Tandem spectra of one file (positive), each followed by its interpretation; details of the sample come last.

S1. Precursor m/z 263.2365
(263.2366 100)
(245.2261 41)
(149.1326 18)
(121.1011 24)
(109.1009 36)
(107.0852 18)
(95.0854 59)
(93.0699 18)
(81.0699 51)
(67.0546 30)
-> Composition C18H31O+; not identified further. tR 6.4 min.
Peaks:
67.0546 = C5H7+
81.0699 = C6H9+
93.0699 = C7H9+
95.0854 = C7H11+
107.0852 = C8H11+
109.1009 = C8H13+
121.1011 = C9H13+
149.1326 = C11H17+
245.2261 = C18H29+ (H2O lost)
263.2366 = C18H31O+ (precursor)

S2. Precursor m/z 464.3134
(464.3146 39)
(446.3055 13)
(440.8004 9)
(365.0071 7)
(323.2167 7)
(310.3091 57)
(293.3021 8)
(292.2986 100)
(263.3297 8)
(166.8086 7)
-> Composition C23H47NO6P+; not identified further. This scan alone may not settle the call. tR 6.6 min.

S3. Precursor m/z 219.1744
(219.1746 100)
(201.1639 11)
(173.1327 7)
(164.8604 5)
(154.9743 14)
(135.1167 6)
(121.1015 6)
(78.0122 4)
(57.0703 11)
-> Likely formula C15H22O ([M+H]+, ion C15H23O+). tR 6.6 min.
Peaks:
57.0703 = C4H9+
121.1015 = C9H13+ (C6H10O lost)
135.1167 = C10H15+ (C5H8O lost)
173.1327 = C13H17+ (C2H6O lost)
201.1639 = C15H21+ (H2O lost)
219.1746 = C15H23O+ (precursor)
Chance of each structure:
Turmerone, CC(C)=CC(=O)CC(C)C1=CCC(C)=CC1 as [M+H]+ 0.42
CC(=C=CO)CC=C1C(C)=CCCC1(C)C as [M+H]+ 0.03
Vellerdiol, CC1C=C(CO)C(CO)=CC2CC(C)(C)CC12 as [M+H-H2O]+ 0.03
other 0.52

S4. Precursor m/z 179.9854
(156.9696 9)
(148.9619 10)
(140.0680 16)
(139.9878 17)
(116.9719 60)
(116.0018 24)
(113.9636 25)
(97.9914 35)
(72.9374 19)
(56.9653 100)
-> Likely inorganic or metal-containing ion. tR 6.6 min.

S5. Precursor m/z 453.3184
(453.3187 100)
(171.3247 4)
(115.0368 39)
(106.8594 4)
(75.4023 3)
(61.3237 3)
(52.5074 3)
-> Likely formula C24H46O6 ([M+Na]+, ion C24H46NaO6+). This scan alone may not settle the call. tR 6.6 min.
Peaks:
115.0368 = C3H8NaO3+
453.3187 = C24H46NaO6+ (precursor)

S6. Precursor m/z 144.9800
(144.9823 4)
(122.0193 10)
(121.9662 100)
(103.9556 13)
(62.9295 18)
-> Likely inorganic or metal-containing ion. tR 6.6 min.

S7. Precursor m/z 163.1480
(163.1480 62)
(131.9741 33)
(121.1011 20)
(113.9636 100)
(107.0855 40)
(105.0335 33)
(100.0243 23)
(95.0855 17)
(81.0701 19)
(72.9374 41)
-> Best ion formula, uncertain: C12H19+. tR 6.6 min.

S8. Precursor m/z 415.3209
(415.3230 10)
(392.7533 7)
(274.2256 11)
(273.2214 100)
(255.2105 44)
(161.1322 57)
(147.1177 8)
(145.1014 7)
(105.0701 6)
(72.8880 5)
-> Likely formula C27H42O3 ([M+H]+, ion C27H43O3+). tR 6.7 min.
Peaks:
105.0701 = C8H9+
145.1014 = C11H13+
147.1177 = C11H15+
161.1322 = C12H17+
255.2105 = C19H27+
273.2214 = C19H29O+
415.3230 = C27H43O3+ (precursor)
Chance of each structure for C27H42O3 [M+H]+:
CC1COC23OC4CC5C6CCC7CC(O)CCC7(C)C6CCC5(C)C4C2(C)C3C1 0.08
CC1C=CC2(OC1)OC1CC3C4CCC5CC(O)CCC5(C)C4CCC3(C)C1C2C (in silico) 0.07
other 0.85

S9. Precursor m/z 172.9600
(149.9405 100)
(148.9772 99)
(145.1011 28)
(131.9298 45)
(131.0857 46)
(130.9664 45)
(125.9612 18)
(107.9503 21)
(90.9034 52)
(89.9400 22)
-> Likely inorganic or metal-containing ion. tR 6.7 min.

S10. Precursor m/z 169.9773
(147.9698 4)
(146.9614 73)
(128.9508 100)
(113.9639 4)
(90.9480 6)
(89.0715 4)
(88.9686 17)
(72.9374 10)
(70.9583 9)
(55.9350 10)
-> Likely inorganic or metal-containing ion. tR 6.7 min.

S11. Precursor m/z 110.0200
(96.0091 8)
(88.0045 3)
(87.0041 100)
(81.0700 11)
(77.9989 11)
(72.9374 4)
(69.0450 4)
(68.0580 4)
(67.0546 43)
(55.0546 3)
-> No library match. No formula scored well. tR 6.7 min.

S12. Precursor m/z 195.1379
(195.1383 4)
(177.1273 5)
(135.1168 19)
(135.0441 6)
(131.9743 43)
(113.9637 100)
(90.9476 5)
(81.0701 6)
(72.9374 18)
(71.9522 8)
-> Likely formula C12H18O2 ([M+H]+, ion C12H19O2+). Much of the strong signal is not assigned to this ion. tR 6.7 min.

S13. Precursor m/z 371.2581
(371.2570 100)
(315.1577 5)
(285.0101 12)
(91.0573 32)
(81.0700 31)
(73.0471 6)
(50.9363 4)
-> Best ion formula, uncertain: C24H35O3+. This scan alone may not settle the call. tR 6.8 min.

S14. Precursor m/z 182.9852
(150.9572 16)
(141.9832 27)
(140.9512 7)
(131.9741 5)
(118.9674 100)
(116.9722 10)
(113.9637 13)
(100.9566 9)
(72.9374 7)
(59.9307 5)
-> Likely inorganic or metal-containing ion. tR 6.8 min.

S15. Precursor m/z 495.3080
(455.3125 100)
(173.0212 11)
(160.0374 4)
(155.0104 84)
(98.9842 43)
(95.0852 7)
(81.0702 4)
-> A weak lead: LPG O-18:2, C24H47O8P, [M+H]+. tR 6.8 min.
Peaks:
81.0702 = C6H9+
95.0852 = C7H11+
98.9842 = H4O4P+
155.0104 = C3H8O5P+
173.0212 = C3H10O6P+

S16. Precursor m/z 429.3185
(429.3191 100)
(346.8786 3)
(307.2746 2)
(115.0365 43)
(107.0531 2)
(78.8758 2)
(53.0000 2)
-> Best ion formula, uncertain: C22H46NaO6+. tR 6.8 min.
Peaks:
53.0000 = CH2NaO+
115.0365 = C3H8NaO3+
429.3191 = C22H46NaO6+ (precursor)

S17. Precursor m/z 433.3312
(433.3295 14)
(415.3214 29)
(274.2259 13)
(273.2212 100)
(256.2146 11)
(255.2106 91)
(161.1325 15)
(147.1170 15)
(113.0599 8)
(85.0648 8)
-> [M+H]+ of C27H44O4; a weak lead is Barbourgenin, CC1C2C(CC3C4CCC5CC(O)CCC5(C)C4CCC32C)OC12CCC(CO)CO2 or something close to it. tR 6.8 min.
Peaks:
85.0648 = C5H9O+
113.0599 = C6H9O2+
147.1170 = C11H15+
161.1325 = C12H17+
255.2106 = C19H27+
273.2212 = C19H29O+
415.3214 = C27H43O3+ (H2O lost)
433.3295 = C27H45O4+ (precursor)

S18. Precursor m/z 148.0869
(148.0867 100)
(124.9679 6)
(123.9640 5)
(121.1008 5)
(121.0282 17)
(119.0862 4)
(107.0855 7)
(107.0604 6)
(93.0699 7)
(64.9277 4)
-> Best ion formula, uncertain: C8H10N3+. tR 6.9 min.

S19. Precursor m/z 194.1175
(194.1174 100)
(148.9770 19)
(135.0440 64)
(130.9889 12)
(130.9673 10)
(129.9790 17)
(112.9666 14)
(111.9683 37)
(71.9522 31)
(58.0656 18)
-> Likely formula C11H16NO2 ([M]+, ion C11H16NO2+). tR 7.0 min.

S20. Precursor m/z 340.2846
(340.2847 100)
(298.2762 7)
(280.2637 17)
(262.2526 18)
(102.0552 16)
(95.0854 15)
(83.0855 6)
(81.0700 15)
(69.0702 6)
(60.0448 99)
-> A weak lead: Cer 20:2;O2, C20H37NO3, [M+H]+. tR 7.0 min.
Peaks:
60.0448 = C2H6NO+
69.0702 = C5H9+
81.0700 = C6H9+
83.0855 = C6H11+
95.0854 = C7H11+
102.0552 = C4H8NO2+
262.2526 = C18H32N+ (C2H6O3 lost)
280.2637 = C18H34NO+ (C2H4O2 lost)
340.2847 = C20H38NO3+ (precursor)

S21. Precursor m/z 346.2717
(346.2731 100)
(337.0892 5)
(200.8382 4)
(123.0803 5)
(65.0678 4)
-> Composition C20H37NNaO2+; not identified further. This ion alone may not settle the call. tR 7.0 min.

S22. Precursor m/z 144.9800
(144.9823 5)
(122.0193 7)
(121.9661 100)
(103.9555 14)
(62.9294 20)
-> Likely inorganic or metal-containing ion. This scan alone may not settle the call. tR 7.0 min.

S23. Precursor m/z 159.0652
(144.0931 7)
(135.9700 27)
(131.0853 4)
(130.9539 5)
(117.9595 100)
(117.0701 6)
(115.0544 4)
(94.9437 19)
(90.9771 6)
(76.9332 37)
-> Likely inorganic or metal-containing ion. tR 7.0 min.

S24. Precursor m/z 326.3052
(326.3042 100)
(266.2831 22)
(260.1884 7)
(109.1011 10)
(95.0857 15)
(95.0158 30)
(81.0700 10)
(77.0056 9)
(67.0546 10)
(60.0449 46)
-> Likely the lipid Cer 20:0;O2 (C20H41NO3, [M+H-H2O]+). tR 7.0 min.
Peaks:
60.0449 = C2H6NO+
67.0546 = C5H7+
81.0700 = C6H9+
95.0857 = C7H11+
109.1011 = C8H13+
266.2831 = C18H36N+ (C2H4O2 lost)
326.3042 = C20H40NO2+ (precursor)

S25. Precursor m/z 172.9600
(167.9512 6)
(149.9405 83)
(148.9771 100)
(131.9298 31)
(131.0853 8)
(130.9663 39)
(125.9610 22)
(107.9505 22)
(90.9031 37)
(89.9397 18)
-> Likely inorganic or metal-containing ion. tR 7.1 min.

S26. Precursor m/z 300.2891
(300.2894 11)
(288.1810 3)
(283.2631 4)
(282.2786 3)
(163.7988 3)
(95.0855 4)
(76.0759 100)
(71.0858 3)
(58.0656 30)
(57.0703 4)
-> [M+H]+ of C18H37NO2; a weak lead is N-(2-hydroxypropyl)pentadecanamide, CCCCCCCCCCCCCCC(=O)NCC(C)O or something close to it. tR 7.1 min.
Peaks:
57.0703 = C4H9+
58.0656 = C3H8N+
76.0759 = C3H10NO+
300.2894 = C18H38NO2+ (precursor)
Chance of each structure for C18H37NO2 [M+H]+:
N-(2-hydroxypropyl)pentadecanamide, CCCCCCCCCCCCCCC(=O)NCC(C)O 0.68
N-(3-hydroxypropyl)pentadecanamide, CCCCCCCCCCCCCCC(=O)NCCCO 0.13
other 0.19

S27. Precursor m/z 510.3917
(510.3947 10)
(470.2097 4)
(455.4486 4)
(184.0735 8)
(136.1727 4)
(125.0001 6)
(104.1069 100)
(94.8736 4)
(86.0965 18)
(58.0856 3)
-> Likely formula C26H56NO6P ([M+H]+, ion C26H57NO6P+). Likely class: Glycerophospholipids. tR 7.1 min.
Peaks:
86.0965 = C5H12N+
104.1069 = C5H14NO+
125.0001 = C2H6O4P+
184.0735 = C5H15NO4P+
510.3947 = C26H57NO6P+ (precursor)

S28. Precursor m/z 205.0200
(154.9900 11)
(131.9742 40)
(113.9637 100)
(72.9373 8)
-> Likely inorganic or metal-containing ion. tR 7.1 min.

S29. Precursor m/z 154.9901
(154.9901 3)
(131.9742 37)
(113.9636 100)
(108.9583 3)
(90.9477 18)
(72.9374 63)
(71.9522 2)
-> Likely inorganic or metal-containing ion. tR 7.1 min.

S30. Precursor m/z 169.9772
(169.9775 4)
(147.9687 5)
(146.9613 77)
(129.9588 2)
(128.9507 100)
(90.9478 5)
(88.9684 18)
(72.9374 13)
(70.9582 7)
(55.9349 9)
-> Likely inorganic or metal-containing ion. tR 7.1 min.

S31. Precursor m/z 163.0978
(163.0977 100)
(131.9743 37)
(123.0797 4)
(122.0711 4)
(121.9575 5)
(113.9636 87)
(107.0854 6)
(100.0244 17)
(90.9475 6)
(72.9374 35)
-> Best ion formula, uncertain: C8H11N4+. The call may need more than this one scan. Much of the strong signal is not assigned to this ion. tR 7.2 min.

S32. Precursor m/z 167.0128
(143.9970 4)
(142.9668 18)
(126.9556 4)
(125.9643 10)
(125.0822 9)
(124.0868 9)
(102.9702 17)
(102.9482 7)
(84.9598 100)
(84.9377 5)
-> Likely inorganic or metal-containing ion. tR 7.2 min.

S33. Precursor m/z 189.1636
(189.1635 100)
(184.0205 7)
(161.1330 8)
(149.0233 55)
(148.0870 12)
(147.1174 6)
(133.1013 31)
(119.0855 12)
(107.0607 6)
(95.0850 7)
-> Composition C14H21+; not identified further. This scan alone may not settle the call. tR 7.2 min.

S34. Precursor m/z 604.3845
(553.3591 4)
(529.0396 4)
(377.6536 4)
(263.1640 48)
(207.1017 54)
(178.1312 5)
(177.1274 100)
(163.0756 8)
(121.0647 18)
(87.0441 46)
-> [M+NH4]+ of C34H50O8, probably Cc1cc(CCC(=O)OCCOCCOCCOC(=O)CCc2cc(C)c(O)c(C(C)(C)C)c2)cc(C(C)(C)C)c1O. Likely class: Benzene and substituted derivatives. tR 7.2 min.
Peaks:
87.0441 = C4H7O2+
121.0647 = C8H9O+
163.0756 = C10H11O2+
177.1274 = C12H17O+ from *Cc1cc(C)c(O)c(C(C)(C)C)c1
207.1017 = C12H15O3+
263.1640 = C16H23O3+ from *CCOC(=O)CCc1cc(C)c(O)c(C(C)(C)C)c1
Chance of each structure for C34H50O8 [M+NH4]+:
Cc1cc(CCC(=O)OCCOCCOCCOC(=O)CCc2cc(C)c(O)c(C(C)(C)C)c2)cc(C(C)(C)C)c1O 0.85
other 0.15

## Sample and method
Organism: Rattus norvegicus
MS platform: Q Exactive
Study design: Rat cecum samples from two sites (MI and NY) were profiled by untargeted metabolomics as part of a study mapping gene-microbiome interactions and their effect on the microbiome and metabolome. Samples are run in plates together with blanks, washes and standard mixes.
Sample metadata: setting: site MI; material: cecum; method: C18 reverse phase, positive mode, Q Exactive; extract: 50% MeOH
Dataset: CMI - SEED - Cecum Metabolomics
Keywords: rat, cecum, SEED, CMI
